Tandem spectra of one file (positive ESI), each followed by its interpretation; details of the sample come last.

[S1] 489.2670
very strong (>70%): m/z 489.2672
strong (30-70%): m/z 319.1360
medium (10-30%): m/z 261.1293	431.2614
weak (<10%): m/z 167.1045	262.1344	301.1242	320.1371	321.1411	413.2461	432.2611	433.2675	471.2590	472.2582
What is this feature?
C22H42NaO10+; most likely C22H42O10 as [M+Na]+. No structure assigned. Estimated probability 0.77. Retention time: 410 s.
Peaks:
- 489.2672: C22H42NaO10+ (precursor)
- 471.2590: C22H40NaO9+

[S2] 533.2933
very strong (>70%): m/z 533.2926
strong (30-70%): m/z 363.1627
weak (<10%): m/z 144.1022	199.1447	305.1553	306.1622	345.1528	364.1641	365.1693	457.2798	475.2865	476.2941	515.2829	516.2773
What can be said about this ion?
C24H46NaO11+; most likely C24H46O11 as [M+Na]+. No structure assigned. Likely class: Carboxylic acids and derivatives. Estimated probability 0.85. Retention time: 413 s.
Peaks:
- 533.2926: C24H46NaO11+ (precursor)
- 515.2829: C24H44NaO10+
- 345.1528: C14H26NaO8+
- 305.1553: C12H26NaO7+

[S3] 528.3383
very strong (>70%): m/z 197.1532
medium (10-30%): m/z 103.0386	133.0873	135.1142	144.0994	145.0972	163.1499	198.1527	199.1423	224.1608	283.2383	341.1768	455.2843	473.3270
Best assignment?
C24H50NO11+; most likely C24H46O11 as [M+NH4]+. No structure assigned. Another ion of the same compound would help confirm this. Estimated probability 0.79. Retention time: 415 s.
Peaks:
- 455.2843: C21H43O10+
- 341.1768: C14H29O9+
- 197.1532: C12H21O2+
- 163.1499: C12H19+
- 133.0873: C6H13O3+
- 103.0386: C4H7O3+

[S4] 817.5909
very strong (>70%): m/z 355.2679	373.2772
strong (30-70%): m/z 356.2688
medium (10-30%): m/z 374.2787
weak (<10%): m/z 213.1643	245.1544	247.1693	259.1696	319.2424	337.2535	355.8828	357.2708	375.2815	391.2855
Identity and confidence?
The ion is C48H81O10+. Likely class: Steroids and steroid derivatives. Estimated probability 1.00. Retention time: 426 s.
Peaks:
- 373.2772: C24H37O3+
- 337.2535: C24H33O+
- 245.1544: C16H21O2+
Ranked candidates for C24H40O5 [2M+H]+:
- cholic acid, CC(CCC(=O)O)C1CCC2C3C(O)CC4CC(O)CCC4(C)C3CC(O)C12C (30%)
- none of these (70%)

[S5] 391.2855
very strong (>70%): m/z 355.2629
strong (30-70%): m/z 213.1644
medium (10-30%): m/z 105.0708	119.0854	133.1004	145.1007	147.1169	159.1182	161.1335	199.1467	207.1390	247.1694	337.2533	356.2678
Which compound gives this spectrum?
C24H39O4+; most likely C24H38O4 as [M+H]+. No structure assigned. Likely class: Steroids and steroid derivatives. This scan alone may not settle the call. Estimated probability 0.75. Retention time: 429 s.
Peaks:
- 355.2629: C24H35O2+
- 337.2533: C24H33O+
- 247.1694: C16H23O2+
- 213.1644: C16H21+
- 207.1390: C13H19O2+
- 199.1467: C15H19+
- 161.1335: C12H17+
- 159.1182: C12H15+
- 147.1169: C11H15+
- 145.1007: C11H13+
- 133.1004: C10H13+
- 119.0854: C9H11+
- 105.0708: C8H9+
Ranked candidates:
- CC(CCC(=O)O)C1CCC2C3CC(=O)C4CC(O)CCC4(C)C3CCC12C as [M+H]+ (14%)
- 3beta,7beta-Dihydroxychol-5-en-24-oic Acid, CC(CCC(=O)O)C1CCC2C3C(O)C=C4CC(O)CCC4(C)C3CCC12C as [M+H]+ (6%)
- Muricholic acid, CC(CCC(=O)O)C1CCC2C3C(O)C(O)C4CC(O)CCC4(C)C3CCC12C as [M+H-H2O]+ (4%)
- 12alpha-hydroxy-3-oxo-5beta-cholan-24-oate, CC(CCC(=O)O)C1CCC2C3CCC4CC(=O)CCC4(C)C3CC(O)C12C as [M+H]+ (3%)
- none of these (73%)

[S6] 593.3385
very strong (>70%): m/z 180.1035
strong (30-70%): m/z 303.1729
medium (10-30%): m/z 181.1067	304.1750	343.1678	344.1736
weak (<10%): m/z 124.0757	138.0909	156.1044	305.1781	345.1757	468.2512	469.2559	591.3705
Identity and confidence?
Ion formula probably C33H45N4O6+. This scan alone may not settle the call. Estimated probability 0.51. Retention time: 443 s.
Peaks:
- 469.2559: C28H37O6+
- 344.1736: C22H22N3O+
- 180.1035: C10H14NO2+
- 124.0757: C7H10NO+
Ranked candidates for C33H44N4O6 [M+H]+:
- Urobilinogen, CCC1=C(C)C(Cc2[nH]c(Cc3[nH]c(CC4NC(=O)C(C)=C4CC)c(C)c3CCC(=O)O)c(CCC(=O)O)c2C)NC1=O (21%)
- none of these (79%)

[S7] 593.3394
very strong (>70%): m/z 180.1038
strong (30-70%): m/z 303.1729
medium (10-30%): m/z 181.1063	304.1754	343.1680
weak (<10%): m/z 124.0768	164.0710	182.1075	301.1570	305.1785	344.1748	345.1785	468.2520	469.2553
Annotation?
Ion formula probably C33H45N4O6+. This scan alone may not settle the call. Estimated probability 0.55. Retention time: 445 s.
Peaks:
- 344.1748: C22H22N3O+
- 180.1038: C10H14NO2+
- 124.0768: C7H10NO+
Ranked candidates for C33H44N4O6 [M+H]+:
- Urobilinogen, CCC1=C(C)C(Cc2[nH]c(Cc3[nH]c(CC4NC(=O)C(C)=C4CC)c(C)c3CCC(=O)O)c(CCC(=O)O)c2C)NC1=O (21%)
- none of these (79%)

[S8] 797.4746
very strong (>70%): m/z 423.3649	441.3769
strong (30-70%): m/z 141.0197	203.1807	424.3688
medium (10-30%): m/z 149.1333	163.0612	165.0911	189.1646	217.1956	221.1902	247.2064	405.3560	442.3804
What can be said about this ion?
Ion formula probably C42H69O14+. This scan alone may not settle the call. Estimated probability 0.70. Retention time: 445 s.
Peaks:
- 441.3769: C30H49O2+
- 423.3649: C30H47O+
- 247.2064: C17H27O+
- 221.1902: C15H25O+
- 217.1956: C16H25+
- 203.1807: C15H23+
- 189.1646: C14H21+
- 165.0911: C10H13O2+
- 163.0612: C6H11O5+
- 149.1333: C11H17+
- 141.0197: C6H5O4+
Ranked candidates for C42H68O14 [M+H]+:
- Soyasaponin III, CC1(C)CC(O)C2(C)CCC3(C)C(=CCC4C5(C)CCC(OC6OC(C(=O)O)C(O)C(O)C6OC6OC(CO)C(O)C(O)C6O)C(C)(CO)C5CCC43C)C2C1 (28%)
- CC1(C)CC2C3=CCC4C5(C)CCC(OC6OC(C(=O)O)C(O)C(O)C6OC6OC(CO)C(O)C(O)C6O)C(C)(CO)C5CCC4(C)C3(C)CCC2(C)CC1O (5%)
- none of these (67%)

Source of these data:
Organisms in the study include: Homo sapiens, Rattus norvegicus
Instrument: maXis
Preparation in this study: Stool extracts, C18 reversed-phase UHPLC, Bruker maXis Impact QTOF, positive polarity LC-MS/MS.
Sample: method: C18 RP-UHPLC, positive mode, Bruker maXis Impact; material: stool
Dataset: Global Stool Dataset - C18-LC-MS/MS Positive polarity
